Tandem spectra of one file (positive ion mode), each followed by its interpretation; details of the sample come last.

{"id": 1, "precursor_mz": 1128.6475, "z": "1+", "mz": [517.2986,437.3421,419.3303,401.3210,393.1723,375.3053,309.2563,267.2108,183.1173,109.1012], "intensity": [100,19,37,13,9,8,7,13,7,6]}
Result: Low-mass fragments fit 109.1012 C8H13+. Elutes at 1060 s.

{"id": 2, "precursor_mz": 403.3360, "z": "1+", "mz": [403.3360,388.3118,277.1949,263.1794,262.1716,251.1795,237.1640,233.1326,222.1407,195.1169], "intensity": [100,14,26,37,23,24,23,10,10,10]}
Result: Ranked ion formulas (unconfirmed): C30H43+ 0.89. Under C30H43+: peaks explained: 277.1949 C21H25+, 263.1794 C20H23+, 251.1795 C19H23+, 237.1640 C18H21+, 233.1326 C18H17+, 195.1169 C15H15+. Elutes at 1061 s.

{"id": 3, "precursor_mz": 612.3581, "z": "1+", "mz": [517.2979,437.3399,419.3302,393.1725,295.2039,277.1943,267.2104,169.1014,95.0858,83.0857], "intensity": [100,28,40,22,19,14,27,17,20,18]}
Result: C32H54NO8S+; most likely C32H50O8S as [M+NH4]+. No structure assigned. Estimated probability 0.80. Elutes at 1061 s.
Annotated peaks: m/z 517.2979 C30H45O5S+ loss of C2H9NO3; m/z 437.3399 C30H45O2+; m/z 419.3302 C30H43O+; m/z 393.1725 C21H29O5S+; m/z 277.1943 C21H25+; m/z 267.2104 C20H27+; m/z 169.1014 C13H13+; m/z 95.0858 C7H11+; m/z 83.0857 C6H11+
Ranked candidates for C32H50O8S [M+NH4]+: Integracide A, C=C(CCC(C)C1CC=C2C3=C(C(O)C(OC(C)=O)C21C)C1(C)CC(O)C(OS(=O)(=O)O)C(C)(C)C1CC3)C(C)C, p=0.45; CC(=O)OC=C(CCC(C)C1CC=C2C3=C(C(O)CC21C)C1(C)CC(O)C(OS(=O)(=O)O)C(C)(C)C1CC3)C(C)C, p=0.06; none of these, p=0.49

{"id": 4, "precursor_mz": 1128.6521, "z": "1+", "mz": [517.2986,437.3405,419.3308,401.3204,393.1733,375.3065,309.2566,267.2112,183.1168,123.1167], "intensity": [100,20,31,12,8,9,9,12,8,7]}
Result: Low-mass fragments fit 123.1167 C9H15+. Elutes at 1062 s.

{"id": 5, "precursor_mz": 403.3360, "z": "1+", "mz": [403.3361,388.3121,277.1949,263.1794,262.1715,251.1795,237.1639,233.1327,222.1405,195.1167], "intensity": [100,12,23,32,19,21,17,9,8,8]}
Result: Ranked ion formulas (unconfirmed): C30H43+ 0.89. Under C30H43+: peaks explained: 277.1949 C21H25+, 263.1794 C20H23+, 251.1795 C19H23+, 237.1639 C18H21+, 233.1327 C18H17+, 195.1167 C15H15+. Elutes at 1055 s.

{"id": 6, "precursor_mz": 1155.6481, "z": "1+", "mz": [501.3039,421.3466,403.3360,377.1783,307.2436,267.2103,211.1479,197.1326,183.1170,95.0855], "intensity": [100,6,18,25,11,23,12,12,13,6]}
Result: Low-mass fragments fit 95.0855 C7H11+. Elutes at 1058 s.

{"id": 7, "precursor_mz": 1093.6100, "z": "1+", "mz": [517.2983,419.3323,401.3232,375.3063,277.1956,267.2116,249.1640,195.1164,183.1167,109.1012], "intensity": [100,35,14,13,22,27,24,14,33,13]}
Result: Low-mass fragments fit 109.1012 C8H13+. Elutes at 1058 s.

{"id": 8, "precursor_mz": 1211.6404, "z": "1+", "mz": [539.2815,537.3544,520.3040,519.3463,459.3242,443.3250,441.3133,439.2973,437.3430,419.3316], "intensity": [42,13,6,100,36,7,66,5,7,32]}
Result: C64H100NaO16S2+; most likely C32H50O8S as [2M+Na]+. No structure assigned. This ion alone may not settle the call. Estimated probability 0.71. Elutes at 1063 s.
Annotated peaks: m/z 439.2973 C30H40NaO+

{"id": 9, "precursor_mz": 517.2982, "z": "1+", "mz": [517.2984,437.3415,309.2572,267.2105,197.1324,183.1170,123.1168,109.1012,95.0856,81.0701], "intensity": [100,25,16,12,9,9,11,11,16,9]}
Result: Ranked ion formulas (unconfirmed): C30H45O5S+ 0.73. Under C30H45O5S+: assigned ions: 437.3415 C30H45O2+, 309.2572 C23H33+, 267.2105 C20H27+, 197.1324 C15H17+, 183.1170 C14H15+, 123.1168 C9H15+, 109.1012 C8H13+, 95.0856 C7H11+, 81.0701 C6H9+. Neutral losses: SO3 to 437.3415. Elutes at 1065 s.

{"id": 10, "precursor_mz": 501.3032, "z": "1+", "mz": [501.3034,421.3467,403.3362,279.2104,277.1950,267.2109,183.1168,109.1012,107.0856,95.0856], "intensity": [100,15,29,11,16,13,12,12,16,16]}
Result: Ranked ion formulas (unconfirmed): C30H45O4S+ 0.26. Neutral losses: SO3 to 421.3467. Low-mass fragments fit 109.1012 C8H13+, 107.0856 C8H11+, 95.0856 C7H11+. Elutes at 1056 s.

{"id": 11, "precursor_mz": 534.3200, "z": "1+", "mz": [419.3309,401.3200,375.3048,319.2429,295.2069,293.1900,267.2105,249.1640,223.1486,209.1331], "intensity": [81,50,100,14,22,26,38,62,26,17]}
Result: Ranked ion formulas (unconfirmed): C26H49NO8P+ 0.68; C33H44NO5+ 0.22. The first would be C26H48NO8P as [M+H]+. Under C26H49NO8P+: assigned ions: 419.3309 C23H48O4P+, 401.3200 C23H46O3P+, 319.2429 C24H31+, 293.1900 C21H25O+, 267.2105 C20H27+, 249.1640 C19H21+, 223.1486 C17H19+, 209.1331 C16H17+. Elutes at 1055 s.

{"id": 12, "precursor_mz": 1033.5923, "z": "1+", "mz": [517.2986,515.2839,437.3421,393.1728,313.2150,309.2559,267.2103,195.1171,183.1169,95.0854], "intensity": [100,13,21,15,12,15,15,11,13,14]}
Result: Possibly a dimer of the ion at 517.2986. Low-mass fragments fit 95.0854 C7H11+. Elutes at 1059 s.

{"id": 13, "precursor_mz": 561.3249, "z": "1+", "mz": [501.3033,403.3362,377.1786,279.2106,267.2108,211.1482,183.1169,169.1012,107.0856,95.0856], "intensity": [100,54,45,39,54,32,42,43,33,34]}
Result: Tentative composition C32H49O6S+. Estimated probability 0.67. Elutes at 1053 s.
Annotated peaks: m/z 501.3033 C30H45O4S+ loss of C2H4O2; m/z 403.3362 C30H43+; m/z 377.1786 C21H29O4S+; m/z 279.2106 C21H27+; m/z 267.2108 C20H27+; m/z 211.1482 C16H19+; m/z 183.1169 C14H15+; m/z 169.1012 C13H13+; m/z 107.0856 C8H11+; m/z 95.0856 C7H11+
Ranked candidates for C32H50O7S [M+H-H2O]+: C=C(CCC(C)C1CC=C2C3=C(C(O)C(OC(C)=O)C21C)C1(C)CCC(OS(=O)(=O)O)C(C)(C)C1CC3)C(C)C, p=0.11; none of these, p=0.89

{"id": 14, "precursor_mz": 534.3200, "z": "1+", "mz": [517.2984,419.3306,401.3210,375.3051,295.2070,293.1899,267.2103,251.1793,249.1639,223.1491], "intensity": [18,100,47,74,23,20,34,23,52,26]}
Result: Not annotated. Elutes at 1062 s.

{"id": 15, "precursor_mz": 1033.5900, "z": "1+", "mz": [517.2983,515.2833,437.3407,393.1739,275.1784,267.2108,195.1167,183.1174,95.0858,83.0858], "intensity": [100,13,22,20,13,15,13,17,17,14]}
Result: Possibly a dimer of the ion at 517.2983. Low-mass fragments fit 95.0858 C7H11+, 83.0858 C6H11+. Elutes at 1054 s.

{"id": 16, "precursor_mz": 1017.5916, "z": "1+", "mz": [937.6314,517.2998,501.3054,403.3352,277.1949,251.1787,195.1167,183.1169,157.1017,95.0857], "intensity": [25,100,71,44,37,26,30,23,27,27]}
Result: Low-mass fragments fit 157.1017 C12H13+, 95.0857 C7H11+. Elutes at 1060 s.

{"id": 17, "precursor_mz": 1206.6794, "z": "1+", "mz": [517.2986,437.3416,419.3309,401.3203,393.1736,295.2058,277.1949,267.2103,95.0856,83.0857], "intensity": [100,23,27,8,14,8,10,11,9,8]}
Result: C64H104NO16S2+; most likely C32H50O8S as [2M+NH4]+. No structure assigned. This ion alone may not settle the call. Estimated probability 0.74. Elutes at 1055 s.
Annotated peaks: m/z 437.3416 C30H45O2+; m/z 419.3309 C30H43O+; m/z 401.3203 C30H41+; m/z 393.1736 C21H29O5S+; m/z 295.2058 C21H27O+; m/z 277.1949 C21H25+; m/z 267.2103 C20H27+; m/z 95.0856 C7H11+; m/z 83.0857 C6H11+

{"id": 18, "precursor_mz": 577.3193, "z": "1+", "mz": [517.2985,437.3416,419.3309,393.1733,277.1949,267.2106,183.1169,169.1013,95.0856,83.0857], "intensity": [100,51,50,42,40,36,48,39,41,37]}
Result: Ranked ion formulas (unconfirmed): C32H51O5P2+ 0.12. Neutral losses: C2H4O2 to 517.2985. Low-mass fragments fit 169.1013 C13H13+, 95.0856 C7H11+, 83.0857 C6H11+. Elutes at 1062 s.

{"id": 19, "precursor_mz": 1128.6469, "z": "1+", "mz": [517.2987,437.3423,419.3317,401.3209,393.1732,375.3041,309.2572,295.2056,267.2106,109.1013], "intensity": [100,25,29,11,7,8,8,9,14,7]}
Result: Low-mass fragments fit 109.1013 C8H13+. Elutes at 1054 s.

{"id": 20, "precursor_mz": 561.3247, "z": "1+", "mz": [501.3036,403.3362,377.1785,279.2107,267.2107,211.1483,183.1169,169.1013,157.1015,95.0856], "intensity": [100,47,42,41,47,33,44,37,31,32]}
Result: Tentative composition C32H49O6S+. Estimated probability 0.67. Elutes at 1059 s.
Annotated peaks: m/z 501.3036 C30H45O4S+ loss of C2H4O2; m/z 403.3362 C30H43+; m/z 377.1785 C21H29O4S+; m/z 279.2107 C21H27+; m/z 267.2107 C20H27+; m/z 211.1483 C16H19+; m/z 183.1169 C14H15+; m/z 169.1013 C13H13+; m/z 157.1015 C12H13+; m/z 95.0856 C7H11+
Ranked candidates for C32H50O7S [M+H-H2O]+: C=C(CCC(C)C1CC=C2C3=C(C(O)C(OC(C)=O)C21C)C1(C)CCC(OS(=O)(=O)O)C(C)(C)C1CC3)C(C)C, p=0.11; none of these, p=0.89

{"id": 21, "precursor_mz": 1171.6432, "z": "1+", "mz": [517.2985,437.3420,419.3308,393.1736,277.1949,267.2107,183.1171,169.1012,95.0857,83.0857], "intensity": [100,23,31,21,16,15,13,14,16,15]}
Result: Low-mass fragments fit 169.1012 C13H13+, 95.0857 C7H11+, 83.0857 C6H11+. Elutes at 1060 s.

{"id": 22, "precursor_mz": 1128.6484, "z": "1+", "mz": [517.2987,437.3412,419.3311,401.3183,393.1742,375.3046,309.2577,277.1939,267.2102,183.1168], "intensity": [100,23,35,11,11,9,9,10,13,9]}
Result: No annotation. Elutes at 1062 s.

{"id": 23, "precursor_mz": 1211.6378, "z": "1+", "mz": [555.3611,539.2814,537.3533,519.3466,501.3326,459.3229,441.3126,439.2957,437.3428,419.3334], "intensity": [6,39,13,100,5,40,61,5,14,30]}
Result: C64H100NaO16S2+; most likely C32H50O8S as [2M+Na]+. No structure assigned. This ion alone may not settle the call. Estimated probability 0.74. Elutes at 1064 s.
Annotated peaks: m/z 501.3326 C32H46NaO3+; m/z 459.3229 C30H44NaO2+; m/z 441.3126 C30H42NaO+; m/z 439.2957 C30H40NaO+

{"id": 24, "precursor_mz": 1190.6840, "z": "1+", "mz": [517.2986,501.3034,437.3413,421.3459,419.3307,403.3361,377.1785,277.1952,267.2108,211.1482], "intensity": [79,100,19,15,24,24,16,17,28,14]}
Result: Unassigned. Elutes at 1054 s.

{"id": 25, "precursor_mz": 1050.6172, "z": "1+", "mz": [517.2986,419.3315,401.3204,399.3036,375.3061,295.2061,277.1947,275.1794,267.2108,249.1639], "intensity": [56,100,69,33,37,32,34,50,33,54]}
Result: Unknown. Elutes at 1062 s.

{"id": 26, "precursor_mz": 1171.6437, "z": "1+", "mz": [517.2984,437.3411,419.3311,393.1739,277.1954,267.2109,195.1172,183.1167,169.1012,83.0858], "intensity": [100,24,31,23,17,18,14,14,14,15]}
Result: Low-mass fragments fit 169.1012 C13H13+, 83.0858 C6H11+. Elutes at 1054 s.

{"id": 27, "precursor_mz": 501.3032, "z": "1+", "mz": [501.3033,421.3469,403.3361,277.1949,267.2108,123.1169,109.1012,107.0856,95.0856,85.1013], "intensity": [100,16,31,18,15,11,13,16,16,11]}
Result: Ranked ion formulas (unconfirmed): C30H45O4S+ 0.27. Neutral losses: SO3 to 421.3469. Low-mass fragments fit 123.1169 C9H15+, 109.1012 C8H13+, 107.0856 C8H11+, 95.0856 C7H11+, 85.1013 C6H13+. Elutes at 1062 s.

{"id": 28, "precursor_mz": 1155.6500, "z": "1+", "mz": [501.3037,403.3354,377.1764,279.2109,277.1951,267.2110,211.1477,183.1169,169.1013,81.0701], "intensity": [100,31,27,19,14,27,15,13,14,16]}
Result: Low-mass fragments fit 169.1013 C13H13+, 81.0701 C6H9+. Elutes at 1058 s.

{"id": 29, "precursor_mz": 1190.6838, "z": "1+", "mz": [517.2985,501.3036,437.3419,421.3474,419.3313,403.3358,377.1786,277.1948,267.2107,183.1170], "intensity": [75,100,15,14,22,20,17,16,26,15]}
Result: Unassigned. Elutes at 1063 s.

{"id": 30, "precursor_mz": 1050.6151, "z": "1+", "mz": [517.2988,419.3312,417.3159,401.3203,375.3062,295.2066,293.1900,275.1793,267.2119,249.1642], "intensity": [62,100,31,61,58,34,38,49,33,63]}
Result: Unassigned. Elutes at 1057 s.

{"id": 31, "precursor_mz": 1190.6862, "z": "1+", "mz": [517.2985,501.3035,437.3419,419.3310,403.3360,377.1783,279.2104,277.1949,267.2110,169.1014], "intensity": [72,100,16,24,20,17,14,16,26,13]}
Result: Low-mass fragments fit 169.1014 C13H13+. Elutes at 1059 s.

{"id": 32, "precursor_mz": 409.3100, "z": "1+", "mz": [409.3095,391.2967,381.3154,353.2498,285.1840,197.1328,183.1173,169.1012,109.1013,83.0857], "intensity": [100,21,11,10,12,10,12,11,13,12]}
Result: Tentative composition C28H41O2+. Estimated probability 0.53. Elutes at 1064 s.
Annotated peaks: m/z 409.3095 precursor; m/z 381.3154 C27H41O+ loss of CO; m/z 285.1840 C19H25O2+; m/z 197.1328 C15H17+; m/z 183.1173 C14H15+; m/z 169.1012 C13H13+; m/z 109.1013 C8H13+; m/z 83.0857 C6H11+
Ranked candidates for C28H40O2 [M+H]+: C=C1C(=CC=C2CCCC3(C)C2CCC3C(C)C=CC(=C)C2CC2)CC(O)CC1O, p=0.22; C=C1C(=CC=C2CCCC3(C)C2CCC3C(C)C=CC=C2CCC2)CC(O)CC1O, p=0.04; none of these, p=0.74

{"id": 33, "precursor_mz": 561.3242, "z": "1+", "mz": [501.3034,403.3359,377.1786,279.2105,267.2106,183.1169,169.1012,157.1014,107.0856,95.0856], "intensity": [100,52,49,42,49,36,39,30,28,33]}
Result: Tentative composition C32H49O6S+. Estimated probability 0.67. Elutes at 1065 s.
Annotated peaks: m/z 501.3034 C30H45O4S+ loss of C2H4O2; m/z 403.3359 C30H43+; m/z 377.1786 C21H29O4S+; m/z 279.2105 C21H27+; m/z 267.2106 C20H27+; m/z 183.1169 C14H15+; m/z 169.1012 C13H13+; m/z 157.1014 C12H13+; m/z 107.0856 C8H11+; m/z 95.0856 C7H11+
Ranked candidates for C32H50O7S [M+H-H2O]+: C=C(CCC(C)C1CC=C2C3=C(C(O)C(OC(C)=O)C21C)C1(C)CCC(OS(=O)(=O)O)C(C)(C)C1CC3)C(C)C, p=0.11; none of these, p=0.89

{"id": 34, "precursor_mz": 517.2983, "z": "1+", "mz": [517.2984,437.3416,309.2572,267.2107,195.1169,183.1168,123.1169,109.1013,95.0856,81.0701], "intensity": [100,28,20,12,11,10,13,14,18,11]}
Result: Ranked ion formulas (unconfirmed): C30H45O5S+ 0.77. The first would be C30H44O5S as [M+H]+. Under C30H45O5S+: fragment formulas: 437.3416 C30H45O2+, 309.2572 C23H33+, 267.2107 C20H27+, 195.1169 C15H15+, 183.1168 C14H15+, 123.1169 C9H15+, 109.1013 C8H13+, 95.0856 C7H11+, 81.0701 C6H9+. Neutral losses: SO3 to 437.3416. Elutes at 1059 s.

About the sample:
Species: Fusarium culmorum
Acquired on: Q-Exactive
Preparation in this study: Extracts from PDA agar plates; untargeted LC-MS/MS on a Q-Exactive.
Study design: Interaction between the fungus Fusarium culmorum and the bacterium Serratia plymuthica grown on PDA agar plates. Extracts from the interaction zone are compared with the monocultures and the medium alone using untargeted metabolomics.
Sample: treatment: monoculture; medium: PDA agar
Project: Fusarium - Serratia Interaction
Keywords: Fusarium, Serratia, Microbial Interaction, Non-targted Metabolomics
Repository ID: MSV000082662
